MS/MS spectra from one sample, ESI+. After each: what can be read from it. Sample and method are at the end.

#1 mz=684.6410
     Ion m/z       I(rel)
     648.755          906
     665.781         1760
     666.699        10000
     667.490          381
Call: Likely inorganic or metal-containing ion. RT = 23.7 min

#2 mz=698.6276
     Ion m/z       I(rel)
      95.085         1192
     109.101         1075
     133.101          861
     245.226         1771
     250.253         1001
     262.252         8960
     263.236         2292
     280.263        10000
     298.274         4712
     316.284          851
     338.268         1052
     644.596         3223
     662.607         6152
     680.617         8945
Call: Likely formula C42H83NO6 ([M+H]+, ion C42H84NO6+). Likely class: Sphingolipids. RT = 23.7 min.
Peak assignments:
  95.085: C7H11+
  109.101: C8H13+
  133.101: C10H13+
  245.226: C18H29+
  250.253: C17H32N+
  262.252: C18H32N+
  263.236: C18H31O+
  280.263: C18H34NO+
  298.274: C18H36NO2+
  316.284: C18H38NO3+
  338.268: C20H36NO3+
  644.596: C42H78NO3+ (3 H2O lost)
  662.607: C42H80NO4+ (2 H2O lost)
  680.617: C42H82NO5+ (H2O lost)

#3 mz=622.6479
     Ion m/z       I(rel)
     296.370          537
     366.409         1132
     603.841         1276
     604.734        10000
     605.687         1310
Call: Likely inorganic or metal-containing ion. RT = 23.8 min

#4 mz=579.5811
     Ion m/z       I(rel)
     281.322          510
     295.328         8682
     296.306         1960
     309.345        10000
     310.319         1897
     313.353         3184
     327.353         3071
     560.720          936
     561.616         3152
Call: Composition C37H75N2O2+; not identified further. This scan alone may not settle the call. Much of the strong signal is not assigned to this ion. RT = 23.8 min

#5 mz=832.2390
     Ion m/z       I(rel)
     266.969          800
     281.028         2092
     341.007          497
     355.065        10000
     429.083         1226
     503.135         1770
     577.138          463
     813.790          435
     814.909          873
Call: Likely siloxane background ion. This scan alone may not settle the call. RT = 23.8 min

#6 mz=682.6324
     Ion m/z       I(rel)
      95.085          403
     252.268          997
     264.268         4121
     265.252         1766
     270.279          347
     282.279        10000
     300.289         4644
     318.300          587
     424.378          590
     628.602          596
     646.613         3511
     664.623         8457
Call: A weak lead: Cer 42:1;O4, C42H83NO5, [M+H]+. RT = 23.8 min.
Peak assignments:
  95.085: C7H11+
  252.268: C17H34N+
  264.268: C18H34N+
  265.252: C18H33O+
  282.279: C18H36NO+
  300.289: C18H38NO2+
  318.300: C18H40NO3+
  424.378: C26H50NO3+
  628.602: C42H78NO2+ (3 H2O lost)
  646.613: C42H80NO3+ (2 H2O lost)
  664.623: C42H82NO4+ (H2O lost)

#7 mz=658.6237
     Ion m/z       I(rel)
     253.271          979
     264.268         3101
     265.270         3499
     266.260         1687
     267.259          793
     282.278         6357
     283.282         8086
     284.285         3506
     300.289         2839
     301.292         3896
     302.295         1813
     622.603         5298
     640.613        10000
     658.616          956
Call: Best ion formula, uncertain: C40H82NO5+. The selected precursor is its M+2 isotope peak. RT = 23.8 min

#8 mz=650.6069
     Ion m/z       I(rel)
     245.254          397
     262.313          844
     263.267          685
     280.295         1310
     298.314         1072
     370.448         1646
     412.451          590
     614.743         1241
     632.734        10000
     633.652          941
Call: Composition C41H80NO4+; not identified further. This scan alone may not settle the call. Much of the strong signal is not assigned to this ion. RT = 23.9 min

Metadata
Source given for the study: soil microbial community
Mass spectrometer: LTQ Orbitrap Velos Pro
Preparation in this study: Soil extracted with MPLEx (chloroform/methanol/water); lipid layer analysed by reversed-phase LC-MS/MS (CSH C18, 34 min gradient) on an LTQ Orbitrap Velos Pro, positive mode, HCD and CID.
Sample: method: LC-MS/MS positive mode, reversed-phase lipidomics; material: arid grassland soil; time: 10 min after wet-up; treatment: rewetting with water to 19% gravimetric water
Title: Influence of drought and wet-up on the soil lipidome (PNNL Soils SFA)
Tags: soil lipidomics, drought, wet-up
